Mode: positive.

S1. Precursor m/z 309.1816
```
- 50.0202,"2"
- 67.0546,"7" <C5H7+>
- 67.0691,"3"
- 70.0655,"5" <C4H8N+>
- 71.0496,"5" <C4H7O+>
- 72.0811,"3" <C4H10N+>
- 73.9839,"3"
- 83.0493,"4" <C5H7O+>
- 84.0809,"54" <C5H10N+>
- 85.0285,"4" <C4H5O2+>
- 85.0651,"3" <C5H9O+>
- 85.0843,"4"
- 86.0965,"8" <C5H12N+>
- 88.0758,"7" <C4H10NO+>
- 89.9535,"3"
- 91.8885,"3"
- 110.0603,"28" <C6H8NO+>
- 114.9652,"3"
- 115.0869,"10" <C5H11N2O+>
- 116.0710,"3" <C5H10NO2+>
- 123.0442,"3" <C7H7O2+>
- 125.9339,"3"
- 129.1029,"3" <C6H13N2O+>
- 130.0866,"52" <C6H12NO2+>
- 154.1232,"3" <C9H16NO+>
- 162.8491,"3"
- 195.1136,"7" <C10H15N2O2+>
- 200.1287,"13" <C10H18NO3+>
- 203.8350,"3"
- 213.1240,"3" <C10H17N2O3+ (C6H8O lost)>
- 261.0586,"4"
- 274.1074,"3"
- 282.1923,"6"
- 290.0246,"3"
- 309.1812,"100" <precursor>
```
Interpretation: Ion formula probably C16H25N2O4+. RT = 32 s

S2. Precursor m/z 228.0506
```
- 55.0549,"9" <C4H7+>
- 70.0655,"74"
- 74.0241,"16" <C2H4NO2+>
- 84.0445,"24" <C4H6NO+>
- 84.0810,"11"
- 89.0422,"12"
- 98.0605,"12" <C5H8NO+>
- 100.1122,"79"
- 110.0606,"12" <C6H8NO+>
- 111.0444,"13" <C6H7O2+>
- 113.0712,"11"
- 113.9642,"10"
- 114.0555,"11" <C5H8NO2+>
- 115.0215,"11"
- 116.0711,"10"
- 121.0653,"17" <C8H9O+>
- 124.0397,"9" <C6H6NO2+>
- 126.0554,"26" <C6H8NO2+>
- 138.0554,"37" <C7H8NO2+ (C2H2O4 lost)>
- 139.0394,"97" <C7H7O3+ (C2H3NO3 lost)>
- 140.0427,"12"
- 140.0715,"10" <C7H10NO2+ (C2O4 lost)>
- 141.1030,"13"
- 154.0501,"49" <C7H8NO3+ (C2H2O3 lost)>
- 156.0659,"14" <C7H10NO3+ (C2O3 lost)>
- 159.0767,"10"
- 168.0299,"12" <C7H6NO4+ (C2H4O2 lost)>
- 182.0453,"47" <C8H8NO4+ (CH2O2 lost)>
- 184.0431,"100"
- 186.0410,"9" <C7H8NO5+ (C2H2O lost)>
- 187.1083,"10"
- 194.0458,"12"
- 200.0563,"20" <C8H10NO5+ (CO lost)>
- 209.1658,"21"
- 212.0559,"12"
- 228.0505,"83" <precursor>
```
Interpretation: Likely formula C9H9NO6 ([M+H]+, ion C9H10NO6+). RT = 36 s

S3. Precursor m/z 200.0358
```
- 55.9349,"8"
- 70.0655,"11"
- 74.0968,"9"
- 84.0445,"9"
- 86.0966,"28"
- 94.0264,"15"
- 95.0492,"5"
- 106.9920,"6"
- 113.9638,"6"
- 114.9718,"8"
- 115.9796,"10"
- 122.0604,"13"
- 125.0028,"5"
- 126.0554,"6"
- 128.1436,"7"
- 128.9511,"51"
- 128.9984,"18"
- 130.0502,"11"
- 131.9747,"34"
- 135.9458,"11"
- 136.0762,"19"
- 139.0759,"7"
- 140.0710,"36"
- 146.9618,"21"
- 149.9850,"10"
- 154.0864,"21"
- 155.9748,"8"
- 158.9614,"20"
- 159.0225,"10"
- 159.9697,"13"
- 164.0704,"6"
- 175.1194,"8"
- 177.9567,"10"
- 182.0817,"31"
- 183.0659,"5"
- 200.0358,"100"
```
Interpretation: Probably not a sample metabolite as such: iron adduct ion, FeC5H12N4O+. RT = 33 s

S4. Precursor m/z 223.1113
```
- 55.0548,"20" <C4H7+>
- 58.0657,"8" <C3H8N+>
- 60.0449,"100" <C2H6NO+>
- 72.0447,"51" <C3H6NO+>
- 83.0493,"7" <C5H7O+>
- 87.0442,"16" <C4H7O2+>
- 93.0700,"10" <C7H9+>
- 101.0599,"40" <C5H9O2+>
- 113.9639,"21"
- 118.0323,"40" <C4H8NOS+>
- 119.0164,"8" <C4H7O2S+>
- 121.0651,"10" <C8H9O+>
- 123.0920,"56" <C7H11N2+>
- 124.0759,"7" <C7H10NO+ (CH9NO2S lost)>
- 137.1078,"7" <C8H13N2+ (H6O3S lost)>
- 137.9648,"14"
- 141.9591,"18"
- 149.1076,"21"
- 150.0916,"9"
- 155.9749,"44"
- 156.9828,"16"
- 159.9459,"9"
- 159.9694,"9"
- 164.0707,"9"
- 165.0550,"9"
- 166.0502,"68"
- 174.9936,"7"
- 177.9566,"29"
- 178.0538,"26" <C6H12NO3S+ (C2H7N lost)>
- 178.0866,"43"
- 182.9625,"9"
- 196.0977,"8"
- 200.9728,"34"
- 206.0452,"9"
- 207.1028,"8"
- 223.1080,"17"
```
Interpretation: Ion formula probably C8H19N2O3S+. Another ion of the same compound would help confirm this. RT = 33 s

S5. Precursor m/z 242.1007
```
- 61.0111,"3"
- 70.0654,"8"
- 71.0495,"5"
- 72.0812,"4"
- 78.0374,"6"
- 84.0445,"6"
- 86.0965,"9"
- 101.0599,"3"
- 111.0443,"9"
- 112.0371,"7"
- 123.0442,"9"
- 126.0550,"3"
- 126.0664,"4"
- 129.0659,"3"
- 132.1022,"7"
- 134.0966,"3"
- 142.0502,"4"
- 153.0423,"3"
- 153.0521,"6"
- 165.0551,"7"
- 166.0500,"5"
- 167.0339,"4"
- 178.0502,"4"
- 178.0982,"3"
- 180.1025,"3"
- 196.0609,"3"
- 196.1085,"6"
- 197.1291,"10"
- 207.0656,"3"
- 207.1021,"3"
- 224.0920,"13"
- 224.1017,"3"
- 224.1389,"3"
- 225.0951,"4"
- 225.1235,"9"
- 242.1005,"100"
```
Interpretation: Ion formula probably C9H17NNaO5+. A better scan would help confirm this. RT = 36 s

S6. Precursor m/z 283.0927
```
- 84.0445,"92" <C4H6NO+>
- 130.0503,"100" <C5H8NO3+>
- 131.0536,"5"
- 136.0397,"15" <C7H6NO2+>
- 154.0501,"93" <C7H8NO3+>
- 155.0535,"7"
- 237.0873,"4" <C11H13N2O4+ (CH2O2 lost)>
- 248.0556,"8" <C12H10NO5+ (H2O + NH3 lost)>
- 266.0661,"28" <C12H12NO6+ (NH3 lost)>
- 267.0692,"4"
- 283.0927,"12" <precursor>
```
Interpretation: Likely formula C12H14N2O6 ([M+H]+, ion C12H15N2O6+). Class: Carboxylic acids and derivatives. RT = 34 s.
Ranked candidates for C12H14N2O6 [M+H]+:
- NC(CCC(=O)Nc1ccc(O)c(C(=O)O)c1)C(=O)O 6%
- NC(CCC(=O)Nc1cc(C(=O)O)ccc1O)C(=O)O (in silico) 4%
- something else 90%

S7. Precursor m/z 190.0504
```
- 86.0966,"18"
- 132.1023,"11"
- 143.1183,"8"
- 172.0395,"100" <C10H6NO2+ (H2O lost)>
- 173.0431,"10"
- 190.0503,"93" <precursor>
```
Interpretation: Ion formula probably C10H8NO3+. RT = 37 s

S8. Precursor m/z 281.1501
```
- 72.0811,"15" <C4H10N+>
- 84.0445,"12" <C4H6NO+>
- 84.0810,"7" <C5H10N+>
- 130.0503,"14" <C5H8NO3+>
- 136.0762,"100" <C8H10NO+>
- 137.0795,"7"
- 154.0504,"13" <C7H8NO3+>
- 266.0668,"5"
- 281.1499,"10" <precursor>
```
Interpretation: Tentatively Val-Tyr, CC(C)C(N)C(=O)NC(Cc1ccc(O)cc1)C(=O)O or a related isomer (C14H20N2O4, [M+H]+). Class: Carboxylic acids and derivatives. RT = 38 s.
Ranked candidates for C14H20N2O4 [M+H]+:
- Val-Tyr, CC(C)C(N)C(=O)NC(Cc1ccc(O)cc1)C(=O)O 21%
- Tyrosyl-Valine, CC(C)C(NC(=O)C(N)Cc1ccc(O)cc1)C(=O)O 5%
- something else 74%

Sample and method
Organism: Homo sapiens
Mass spectrometer: Q Exactive
Preparation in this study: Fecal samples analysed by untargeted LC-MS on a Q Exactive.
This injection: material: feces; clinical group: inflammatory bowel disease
Title: IBD Stool Samples Metabolomics
